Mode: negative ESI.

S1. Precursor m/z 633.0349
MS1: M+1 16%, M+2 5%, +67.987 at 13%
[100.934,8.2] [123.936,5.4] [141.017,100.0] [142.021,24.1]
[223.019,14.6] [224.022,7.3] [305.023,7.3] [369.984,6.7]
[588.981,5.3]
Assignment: Likely salt cluster ion: C16H24O16Na7-. It comes off at 1581 s. CE 30.

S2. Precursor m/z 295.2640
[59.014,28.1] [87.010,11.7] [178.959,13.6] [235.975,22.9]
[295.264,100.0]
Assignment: Ion formula probably C19H35O2-. This scan alone may not settle the call. The spectrum may be mixed. It comes off at 1581 s. CE 30.

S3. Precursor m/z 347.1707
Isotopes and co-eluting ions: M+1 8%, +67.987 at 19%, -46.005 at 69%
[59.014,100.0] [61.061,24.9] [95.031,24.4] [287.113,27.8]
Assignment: Ion formula probably C16H27O8-. It comes off at 1581 s. CE 30.
Assigned peaks: 287.113 = C13H19O7- (loss of C3H8O) | 59.014 = C2H3O2-

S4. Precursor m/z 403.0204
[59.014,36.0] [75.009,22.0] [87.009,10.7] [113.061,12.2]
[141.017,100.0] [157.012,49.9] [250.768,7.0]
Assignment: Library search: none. No formula scored well. The spectrum may be mixed. It comes off at 1581 s. CE 30.

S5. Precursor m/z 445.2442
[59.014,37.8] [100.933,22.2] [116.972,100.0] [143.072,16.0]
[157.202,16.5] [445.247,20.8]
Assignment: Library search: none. No formula scored well. The spectrum may be mixed. It comes off at 1581 s. CE 30.

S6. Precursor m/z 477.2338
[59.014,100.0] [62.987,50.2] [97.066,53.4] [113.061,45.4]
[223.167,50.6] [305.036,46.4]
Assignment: Ion formula probably C22H37O11-. This scan alone may not settle the call. The spectrum may be mixed. It comes off at 1581 s. CE 30.
Assigned peaks: 113.061 = C6H9O2- | 97.066 = C6H9O- | 59.014 = C2H3O2-

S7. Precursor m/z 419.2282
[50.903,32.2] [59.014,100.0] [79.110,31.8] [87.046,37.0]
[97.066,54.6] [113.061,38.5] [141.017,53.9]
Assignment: Ion formula probably C20H35O9-. The spectrum may be mixed. It comes off at 1582 s. CE 30.
Assigned peaks: 113.061 = C6H9O2- | 97.066 = C6H9O- | 87.046 = C4H7O2- | 59.014 = C2H3O2-

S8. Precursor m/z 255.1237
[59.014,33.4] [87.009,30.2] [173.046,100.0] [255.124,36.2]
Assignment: Ion formula probably C13H19O5-. The spectrum may be mixed. It comes off at 1582 s. CE 30.
Assigned peaks: 255.124 = precursor | 173.046 = C7H9O5- (loss of C6H10) | 87.009 = C3H3O3- (loss of C10H16O2) | 59.014 = C2H3O2- (loss of C11H16O3)

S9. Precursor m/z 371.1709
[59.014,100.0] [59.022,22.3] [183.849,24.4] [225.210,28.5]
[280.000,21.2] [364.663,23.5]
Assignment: Ion formula probably C18H27O8-. This scan alone may not settle the call. The spectrum may be mixed. It comes off at 1582 s. CE 30.

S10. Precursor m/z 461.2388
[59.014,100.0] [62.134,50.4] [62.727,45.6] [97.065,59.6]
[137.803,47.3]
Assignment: Ion formula probably C22H37O10-. The spectrum may be mixed. It comes off at 1582 s. CE 30.
Assigned peaks: 97.065 = C6H9O- | 59.014 = C2H3O2-

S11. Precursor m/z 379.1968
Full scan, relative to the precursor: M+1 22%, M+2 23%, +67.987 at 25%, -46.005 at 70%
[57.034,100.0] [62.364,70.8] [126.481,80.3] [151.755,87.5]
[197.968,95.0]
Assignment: Ion formula probably C17H31O9-. This scan alone may not settle the call. Much of the strong signal is not assigned to this ion. It comes off at 1582 s. CE 30.

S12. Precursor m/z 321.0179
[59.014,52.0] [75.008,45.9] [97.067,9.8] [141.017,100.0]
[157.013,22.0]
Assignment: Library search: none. No formula scored well. The spectrum may be mixed. It comes off at 1582 s. CE 30.

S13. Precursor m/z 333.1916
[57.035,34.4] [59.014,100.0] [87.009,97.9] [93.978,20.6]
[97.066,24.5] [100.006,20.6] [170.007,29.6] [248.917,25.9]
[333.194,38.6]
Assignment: Ion formula probably C16H29O7-. This scan alone may not settle the call. The spectrum may be mixed. It comes off at 1582 s. CE 30.
Assigned peaks: 333.194 = precursor | 97.066 = C6H9O- | 87.009 = C3H3O3- | 59.014 = C2H3O2- | 57.035 = C3H5O-

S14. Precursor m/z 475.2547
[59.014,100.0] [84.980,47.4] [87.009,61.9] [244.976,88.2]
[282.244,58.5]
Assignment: Ion formula probably C23H39O10-. Another ion of the same compound would help confirm this. The spectrum may be mixed. It comes off at 1582 s. CE 30.

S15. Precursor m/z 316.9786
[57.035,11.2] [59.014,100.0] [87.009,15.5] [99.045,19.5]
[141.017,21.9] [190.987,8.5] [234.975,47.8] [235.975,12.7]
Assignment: Likely salt cluster ion: C2H11O9Na6-. The spectrum may be mixed. It comes off at 1582 s. CE 30.

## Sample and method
Source: Caenorhabditis elegans
MS platform: Thermo Orbitrap ID-X Tribrid
Genotype: wild type
Time: day 1 adult
Material: whole worms (day 1 adults)
Medium: NGM plates with OP50, 51 mM NaCl
Method: negative mode lipidomics, C18
Run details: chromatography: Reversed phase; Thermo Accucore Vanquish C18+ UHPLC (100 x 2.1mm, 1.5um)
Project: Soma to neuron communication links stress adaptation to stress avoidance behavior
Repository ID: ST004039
